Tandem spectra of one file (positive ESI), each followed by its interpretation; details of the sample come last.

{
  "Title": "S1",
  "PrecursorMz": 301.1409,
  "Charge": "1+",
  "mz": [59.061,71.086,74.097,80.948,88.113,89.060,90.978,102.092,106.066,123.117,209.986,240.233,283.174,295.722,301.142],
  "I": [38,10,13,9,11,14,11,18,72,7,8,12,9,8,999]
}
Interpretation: Tentative composition C16H22NaO4+. A better scan would help confirm this. Observed at 12.4 min.

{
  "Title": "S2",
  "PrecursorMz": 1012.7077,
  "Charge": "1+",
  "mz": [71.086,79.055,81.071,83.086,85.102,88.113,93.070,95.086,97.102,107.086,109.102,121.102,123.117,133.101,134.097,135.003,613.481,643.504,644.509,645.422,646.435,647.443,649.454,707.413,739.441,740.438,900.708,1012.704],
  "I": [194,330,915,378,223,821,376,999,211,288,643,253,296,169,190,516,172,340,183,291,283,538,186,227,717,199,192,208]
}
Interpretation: Small ions: 134.097 C9H12N+, 133.101 C10H13+, 123.117 C9H15+, 121.102 C9H13+, 109.102 C8H13+, 107.086 C8H11+, 97.102 C7H13+, 95.086 C7H11+, 93.070 C7H9+, 88.113 C5H14N+, 85.102 C6H13+, 83.086 C6H11+, 81.071 C6H9+, 79.055 C6H7+, 71.086 C5H11+. Formula: undetermined. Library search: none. Observed at 12.4 min.

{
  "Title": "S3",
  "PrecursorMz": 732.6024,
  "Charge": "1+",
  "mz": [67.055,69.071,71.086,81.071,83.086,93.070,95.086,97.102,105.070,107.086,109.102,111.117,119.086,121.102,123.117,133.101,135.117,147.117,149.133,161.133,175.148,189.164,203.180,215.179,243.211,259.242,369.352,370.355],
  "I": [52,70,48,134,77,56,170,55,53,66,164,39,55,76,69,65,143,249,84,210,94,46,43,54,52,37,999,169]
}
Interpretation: Small ions: 161.133 C12H17+, 149.133 C11H17+, 147.117 C11H15+, 135.117 C10H15+, 133.101 C10H13+, 123.117 C9H15+, 121.102 C9H13+, 119.086 C9H11+, 109.102 C8H13+, 107.086 C8H11+, 105.070 C8H9+, 97.102 C7H13+, 95.086 C7H11+, 93.070 C7H9+, 83.086 C6H11+, 81.071 C6H9+, 69.071 C5H9+, 67.055 C5H7+. Ranked ion formulas (unconfirmed): C41H82NO9+, score 0.18. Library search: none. Observed at 12.6 min.

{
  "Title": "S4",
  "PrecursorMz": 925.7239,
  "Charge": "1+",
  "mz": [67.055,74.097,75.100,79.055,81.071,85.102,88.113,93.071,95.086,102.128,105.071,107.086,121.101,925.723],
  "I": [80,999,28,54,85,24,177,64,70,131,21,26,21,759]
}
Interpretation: Tentative composition C59H98NaO6+. Much of the strong signal is not assigned to this ion. Observed at 12.4 min.

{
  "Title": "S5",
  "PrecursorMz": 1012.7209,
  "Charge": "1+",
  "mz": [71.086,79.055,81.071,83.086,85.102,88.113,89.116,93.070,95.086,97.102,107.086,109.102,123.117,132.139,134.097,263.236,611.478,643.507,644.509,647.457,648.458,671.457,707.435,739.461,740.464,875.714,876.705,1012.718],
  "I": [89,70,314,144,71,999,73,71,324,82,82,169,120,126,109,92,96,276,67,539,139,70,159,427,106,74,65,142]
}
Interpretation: Small ions: 134.097 C9H12N+, 132.139 C7H18NO+, 123.117 C9H15+, 109.102 C8H13+, 107.086 C8H11+, 97.102 C7H13+, 95.086 C7H11+, 93.070 C7H9+, 88.113 C5H14N+, 85.102 C6H13+, 83.086 C6H11+, 81.071 C6H9+, 79.055 C6H7+, 71.086 C5H11+. Formula: undetermined. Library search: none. Observed at 12.5 min.

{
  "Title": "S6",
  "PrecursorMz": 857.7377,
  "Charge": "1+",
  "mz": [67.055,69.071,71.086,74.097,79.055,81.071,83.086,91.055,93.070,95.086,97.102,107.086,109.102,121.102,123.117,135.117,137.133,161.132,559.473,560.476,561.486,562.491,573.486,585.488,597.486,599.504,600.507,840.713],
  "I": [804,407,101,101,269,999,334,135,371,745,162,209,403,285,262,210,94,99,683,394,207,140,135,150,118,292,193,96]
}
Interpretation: Tentative composition C54H98NO6+. Observed at 12.4 min.

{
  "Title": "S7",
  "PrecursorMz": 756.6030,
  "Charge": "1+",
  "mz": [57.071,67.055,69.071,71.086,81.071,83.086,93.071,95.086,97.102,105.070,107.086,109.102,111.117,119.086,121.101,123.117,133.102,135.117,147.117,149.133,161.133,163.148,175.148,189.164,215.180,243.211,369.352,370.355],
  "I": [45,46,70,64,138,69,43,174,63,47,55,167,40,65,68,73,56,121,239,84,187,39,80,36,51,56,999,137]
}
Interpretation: Small ions: 161.133 C12H17+, 149.133 C11H17+, 147.117 C11H15+, 135.117 C10H15+, 133.102 C10H13+, 123.117 C9H15+, 121.101 C9H13+, 119.086 C9H11+, 109.102 C8H13+, 107.086 C8H11+, 97.102 C7H13+, 95.086 C7H11+, 83.086 C6H11+, 81.071 C6H9+, 71.086 C5H11+, 69.071 C5H9+. Ranked ion formulas (unconfirmed): C43H82NO9+, score 0.14. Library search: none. Observed at 12.5 min.

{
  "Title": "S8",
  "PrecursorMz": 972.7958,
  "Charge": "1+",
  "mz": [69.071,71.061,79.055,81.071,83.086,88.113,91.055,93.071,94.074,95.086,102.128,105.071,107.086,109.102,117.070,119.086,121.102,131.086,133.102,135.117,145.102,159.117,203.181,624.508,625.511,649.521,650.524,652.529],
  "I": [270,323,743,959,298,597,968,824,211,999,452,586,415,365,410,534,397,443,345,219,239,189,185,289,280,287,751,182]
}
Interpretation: Tentative composition C63H106NO6+. Estimated probability 0.86. Observed at 12.4 min.
Fragment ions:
  649.521 = C43H69O4+
  625.511 = C40H67NO4+•
  203.181 = C15H23+
  159.117 = C12H15+
  145.102 = C11H13+
  135.117 = C10H15+
  133.102 = C10H13+
  131.086 = C10H11+
  121.102 = C9H13+
  119.086 = C9H11+
  117.070 = C9H9+
  109.102 = C8H13+
  107.086 = C8H11+
  105.071 = C8H9+
  95.086 = C7H11+
  93.071 = C7H9+
  91.055 = C7H7+
  83.086 = C6H11+
  81.071 = C6H9+
  79.055 = C6H7+
  69.071 = C5H9+

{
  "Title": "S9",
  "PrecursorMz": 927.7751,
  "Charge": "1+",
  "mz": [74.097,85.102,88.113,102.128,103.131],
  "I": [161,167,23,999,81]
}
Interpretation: Small ions: 102.128 C6H16N+, 85.102 C6H13+, 74.097 C4H12N+. Formula: undetermined. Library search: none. Observed at 12.3 min.

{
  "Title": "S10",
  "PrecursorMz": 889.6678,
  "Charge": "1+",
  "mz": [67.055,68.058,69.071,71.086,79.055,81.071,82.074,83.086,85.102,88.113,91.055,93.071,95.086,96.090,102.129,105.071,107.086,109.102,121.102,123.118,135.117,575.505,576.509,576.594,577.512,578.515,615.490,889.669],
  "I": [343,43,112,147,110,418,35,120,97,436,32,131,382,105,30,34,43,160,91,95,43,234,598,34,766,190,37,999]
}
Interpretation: Tentative composition C55H94KO6+. Observed at 12.3 min.
Fragment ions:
  889.669 = C55H94KO6+ (precursor)
  615.490 = C41H68KO+
  577.512 = C39H70K+
  576.509 = C39H69K+•
  575.505 = C37H67O4+
  135.117 = C10H15+
  123.118 = C9H15+
  121.102 = C9H13+
  109.102 = C8H13+
  107.086 = C8H11+
  105.071 = C8H9+
  95.086 = C7H11+
  93.071 = C7H9+
  91.055 = C7H7+
  85.102 = C6H13+
  83.086 = C6H11+
  81.071 = C6H9+
  79.055 = C6H7+
  71.086 = C5H11+
  69.071 = C5H9+
  67.055 = C5H7+

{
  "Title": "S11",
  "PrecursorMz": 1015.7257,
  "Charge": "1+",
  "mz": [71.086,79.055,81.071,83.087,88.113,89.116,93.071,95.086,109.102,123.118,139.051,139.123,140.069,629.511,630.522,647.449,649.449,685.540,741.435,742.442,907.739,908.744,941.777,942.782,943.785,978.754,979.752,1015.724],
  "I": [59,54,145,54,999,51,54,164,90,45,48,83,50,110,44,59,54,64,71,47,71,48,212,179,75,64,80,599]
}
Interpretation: Small ions: 139.123 C8H15N2+, 109.102 C8H13+, 95.086 C7H11+, 93.071 C7H9+, 88.113 C5H14N+, 83.087 C6H11+, 81.071 C6H9+, 79.055 C6H7+, 71.086 C5H11+. Formula: undetermined. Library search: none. Observed at 12.3 min.

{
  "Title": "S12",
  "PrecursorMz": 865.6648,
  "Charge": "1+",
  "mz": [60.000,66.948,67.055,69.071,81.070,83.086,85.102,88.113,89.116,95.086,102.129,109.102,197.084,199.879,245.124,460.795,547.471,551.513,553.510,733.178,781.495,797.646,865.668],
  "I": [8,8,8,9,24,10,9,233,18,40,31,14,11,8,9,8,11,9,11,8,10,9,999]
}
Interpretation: Tentative composition C53H94KO6+. This ion alone may not settle the call. Observed at 12.5 min.

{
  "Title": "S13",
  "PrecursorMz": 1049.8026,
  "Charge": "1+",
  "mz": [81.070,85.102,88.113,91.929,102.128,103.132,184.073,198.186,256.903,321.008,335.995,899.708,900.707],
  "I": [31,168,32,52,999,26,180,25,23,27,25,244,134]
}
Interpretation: Small ions: 102.128 C6H16N+, 85.102 C6H13+. Formula: undetermined. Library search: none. Observed at 12.3 min.

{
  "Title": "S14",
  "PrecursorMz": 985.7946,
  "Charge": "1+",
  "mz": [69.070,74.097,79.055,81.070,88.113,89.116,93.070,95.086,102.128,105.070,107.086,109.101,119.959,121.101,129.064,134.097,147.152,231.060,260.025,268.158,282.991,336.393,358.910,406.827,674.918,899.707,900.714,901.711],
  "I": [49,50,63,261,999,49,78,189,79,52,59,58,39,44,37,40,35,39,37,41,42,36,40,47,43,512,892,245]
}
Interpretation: Tentative composition C63H105N2O6+. This ion alone may not settle the call. Estimated probability 0.89. Observed at 12.4 min.
Fragment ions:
  901.711 = C57H93N2O6+ loss of C6H12
  900.714 = C58H94NO6+ loss of C5H11N
  899.707 = C58H93NO6+•
  134.097 = C9H12N+
  121.101 = C9H13+
  109.101 = C8H13+
  107.086 = C8H11+
  105.070 = C8H9+
  102.128 = C6H16N+
  95.086 = C7H11+
  93.070 = C7H9+
  88.113 = C5H14N+
  81.070 = C6H9+
  79.055 = C6H7+
  74.097 = C4H12N+
  69.070 = C5H9+

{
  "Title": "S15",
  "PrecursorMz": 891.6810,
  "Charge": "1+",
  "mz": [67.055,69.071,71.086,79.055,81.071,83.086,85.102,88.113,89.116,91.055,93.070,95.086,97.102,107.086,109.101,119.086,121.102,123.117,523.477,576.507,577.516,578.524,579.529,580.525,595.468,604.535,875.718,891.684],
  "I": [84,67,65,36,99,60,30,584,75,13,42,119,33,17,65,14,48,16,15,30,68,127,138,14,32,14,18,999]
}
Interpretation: Ion formula C55H96KO6+; adduct and structure open. Class: Glycerolipids. This ion alone may not settle the call. Estimated probability 0.97. Observed at 12.5 min.
Fragment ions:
  891.684 = C55H96KO6+ (precursor)
  579.529 = C39H72K+
  578.524 = C39H71K+•
  577.516 = C39H70K+
  121.102 = C9H13+
  109.101 = C8H13+
  97.102 = C7H13+
  95.086 = C7H11+
  93.070 = C7H9+
  85.102 = C6H13+
  83.086 = C6H11+
  81.071 = C6H9+
  79.055 = C6H7+
  71.086 = C5H11+
  69.071 = C5H9+
  67.055 = C5H7+

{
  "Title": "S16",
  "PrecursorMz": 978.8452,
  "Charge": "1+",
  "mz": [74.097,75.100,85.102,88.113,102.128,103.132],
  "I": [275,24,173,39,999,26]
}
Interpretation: Tentative composition C63H112NO6+. Estimated probability 0.64. Observed at 12.5 min.
Fragment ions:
  85.102 = C6H13+

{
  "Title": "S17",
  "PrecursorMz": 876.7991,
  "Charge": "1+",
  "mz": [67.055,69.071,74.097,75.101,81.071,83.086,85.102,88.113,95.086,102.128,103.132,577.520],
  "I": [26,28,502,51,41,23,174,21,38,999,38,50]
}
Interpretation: Tentative composition C55H106NO6+. Class: Glycerolipids. Estimated probability 0.85. Observed at 12.5 min.
Fragment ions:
  577.520 = C37H69O4+
  85.102 = C6H13+
  81.071 = C6H9+

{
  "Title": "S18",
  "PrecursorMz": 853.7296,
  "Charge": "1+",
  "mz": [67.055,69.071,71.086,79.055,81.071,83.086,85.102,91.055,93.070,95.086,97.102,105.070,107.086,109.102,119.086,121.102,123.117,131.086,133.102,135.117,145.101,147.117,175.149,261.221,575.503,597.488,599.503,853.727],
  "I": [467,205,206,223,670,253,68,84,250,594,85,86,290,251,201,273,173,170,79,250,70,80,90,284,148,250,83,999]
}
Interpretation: Ion C53H98NaO6+, likely [M+Na]+ of C53H98O6; structure open. Class: Glycerolipids. Estimated probability 0.73. Observed at 12.6 min.
Fragment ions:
  853.727 = C53H98NaO6+ (precursor)
  597.488 = C37H66NaO4+
  175.149 = C13H19+
  147.117 = C11H15+
  145.101 = C11H13+
  135.117 = C10H15+
  133.102 = C10H13+
  131.086 = C10H11+
  123.117 = C9H15+
  121.102 = C9H13+
  119.086 = C9H11+
  109.102 = C8H13+
  107.086 = C8H11+
  105.070 = C8H9+
  97.102 = C7H13+
  95.086 = C7H11+
  93.070 = C7H9+
  91.055 = C7H7+
  85.102 = C6H13+
  83.086 = C6H11+
  81.071 = C6H9+
  79.055 = C6H7+
  71.086 = C5H11+
  69.071 = C5H9+
  67.055 = C5H7+

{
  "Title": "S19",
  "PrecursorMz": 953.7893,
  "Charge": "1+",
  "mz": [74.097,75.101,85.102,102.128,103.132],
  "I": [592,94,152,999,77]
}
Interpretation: Small ions: 102.128 C6H16N+, 85.102 C6H13+, 74.097 C4H12N+. Formula: undetermined. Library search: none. Observed at 12.3 min.

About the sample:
Sample origin: Homo sapiens
Sample metadata: extract: chloroform/methanol (2:1); material: plasma
Project: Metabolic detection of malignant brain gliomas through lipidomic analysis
